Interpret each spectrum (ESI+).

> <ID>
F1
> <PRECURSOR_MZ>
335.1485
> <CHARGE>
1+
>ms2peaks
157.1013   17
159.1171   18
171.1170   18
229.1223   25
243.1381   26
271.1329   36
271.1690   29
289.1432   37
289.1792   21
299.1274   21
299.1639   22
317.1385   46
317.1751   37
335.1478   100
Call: Small ions: 171.1170 C13H15+, 159.1171 C12H15+. Elutes at 6.0 min.

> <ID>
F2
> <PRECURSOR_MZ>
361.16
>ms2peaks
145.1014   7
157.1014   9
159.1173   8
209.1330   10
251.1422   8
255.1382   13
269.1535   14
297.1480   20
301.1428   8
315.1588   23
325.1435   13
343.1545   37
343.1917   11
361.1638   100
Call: Small ions: 159.1173 C12H15+. Elutes at 6.1 min.

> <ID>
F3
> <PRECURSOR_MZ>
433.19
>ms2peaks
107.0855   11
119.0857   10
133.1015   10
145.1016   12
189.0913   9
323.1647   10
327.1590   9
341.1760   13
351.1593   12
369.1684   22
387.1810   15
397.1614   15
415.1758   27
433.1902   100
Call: Small ions: 133.1015 C10H13+, 119.0857 C9H11+, 107.0855 C8H11+. Elutes at 6.0 min.

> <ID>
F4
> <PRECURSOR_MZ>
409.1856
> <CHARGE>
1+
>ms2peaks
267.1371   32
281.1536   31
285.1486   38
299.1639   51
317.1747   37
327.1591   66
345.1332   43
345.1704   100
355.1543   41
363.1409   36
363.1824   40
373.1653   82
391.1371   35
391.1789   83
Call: No confident match or formula. Elutes at 5.8 min.

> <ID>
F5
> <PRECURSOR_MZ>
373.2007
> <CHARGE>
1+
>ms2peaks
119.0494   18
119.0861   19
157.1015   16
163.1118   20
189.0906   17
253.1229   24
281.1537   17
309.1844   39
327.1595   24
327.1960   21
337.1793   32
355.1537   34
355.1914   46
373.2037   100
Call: Small ions: 163.1118 C11H15O+, 119.0861 C9H11+. Elutes at 6.0 min.

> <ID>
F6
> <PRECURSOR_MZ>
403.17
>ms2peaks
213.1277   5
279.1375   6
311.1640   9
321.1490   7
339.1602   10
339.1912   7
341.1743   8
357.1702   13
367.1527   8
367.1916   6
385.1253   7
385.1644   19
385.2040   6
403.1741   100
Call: Probably not a sample metabolite as such: calcium adduct ion, CaC17H33NO5S+. (p = 0.54). Elutes at 6.0 min.

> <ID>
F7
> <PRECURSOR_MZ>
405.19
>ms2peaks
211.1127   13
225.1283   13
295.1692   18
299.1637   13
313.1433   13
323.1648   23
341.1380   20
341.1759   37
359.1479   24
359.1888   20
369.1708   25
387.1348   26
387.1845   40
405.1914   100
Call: Unassigned. Elutes at 6.1 min.

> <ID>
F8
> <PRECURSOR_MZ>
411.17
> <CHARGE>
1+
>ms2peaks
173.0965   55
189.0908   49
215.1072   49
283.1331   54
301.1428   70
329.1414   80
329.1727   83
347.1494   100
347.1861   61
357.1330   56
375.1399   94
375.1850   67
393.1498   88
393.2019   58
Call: Probably not a sample metabolite as such: calcium adduct ion, CaC16H34NO6Cl+. (p = 0.67). Elutes at 5.7 min.

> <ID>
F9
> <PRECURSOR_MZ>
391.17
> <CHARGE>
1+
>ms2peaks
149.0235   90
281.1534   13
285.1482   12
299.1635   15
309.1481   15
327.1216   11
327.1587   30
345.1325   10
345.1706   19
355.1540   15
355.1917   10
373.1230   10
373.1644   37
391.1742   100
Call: Probably not a sample metabolite as such: calcium adduct ion, CaC16H33NO5S+. (p = 0.53). Elutes at 6.1 min.

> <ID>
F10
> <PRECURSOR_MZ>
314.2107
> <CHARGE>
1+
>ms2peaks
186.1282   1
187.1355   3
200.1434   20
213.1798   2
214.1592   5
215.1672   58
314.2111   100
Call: Unassigned. Elutes at 6.2 min.

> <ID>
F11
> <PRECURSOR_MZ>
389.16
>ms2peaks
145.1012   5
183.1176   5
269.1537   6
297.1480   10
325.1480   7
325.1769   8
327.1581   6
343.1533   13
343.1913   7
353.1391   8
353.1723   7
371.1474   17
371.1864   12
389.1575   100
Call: Unassigned. Elutes at 6.0 min.

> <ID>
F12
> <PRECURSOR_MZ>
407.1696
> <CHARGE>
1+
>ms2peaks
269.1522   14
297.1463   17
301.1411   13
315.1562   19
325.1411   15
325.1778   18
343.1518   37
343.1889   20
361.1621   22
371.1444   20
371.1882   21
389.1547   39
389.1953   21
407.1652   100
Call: No annotation. Elutes at 6.2 min.

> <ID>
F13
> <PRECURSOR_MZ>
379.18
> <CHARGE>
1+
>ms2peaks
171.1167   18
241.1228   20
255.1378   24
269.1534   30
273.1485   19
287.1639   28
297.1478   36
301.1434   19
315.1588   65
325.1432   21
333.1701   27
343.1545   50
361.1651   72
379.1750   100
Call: Probably not a sample metabolite as such: calcium adduct ion, CaC16H34NO4Cl+. (p = 0.55). Elutes at 6.1 min.

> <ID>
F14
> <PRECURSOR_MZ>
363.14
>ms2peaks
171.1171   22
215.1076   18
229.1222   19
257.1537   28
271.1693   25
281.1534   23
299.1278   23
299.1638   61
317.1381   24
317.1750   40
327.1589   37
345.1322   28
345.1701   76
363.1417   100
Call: Small ions: 171.1171 C13H15+. Elutes at 6.2 min.

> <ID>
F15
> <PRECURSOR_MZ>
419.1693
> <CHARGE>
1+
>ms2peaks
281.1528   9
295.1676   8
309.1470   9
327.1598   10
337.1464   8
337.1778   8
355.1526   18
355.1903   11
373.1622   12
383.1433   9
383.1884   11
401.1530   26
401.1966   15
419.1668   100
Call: Unknown. Elutes at 6.0 min.

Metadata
Source given for the study: environmental samples
MS platform: Q Exactive
Run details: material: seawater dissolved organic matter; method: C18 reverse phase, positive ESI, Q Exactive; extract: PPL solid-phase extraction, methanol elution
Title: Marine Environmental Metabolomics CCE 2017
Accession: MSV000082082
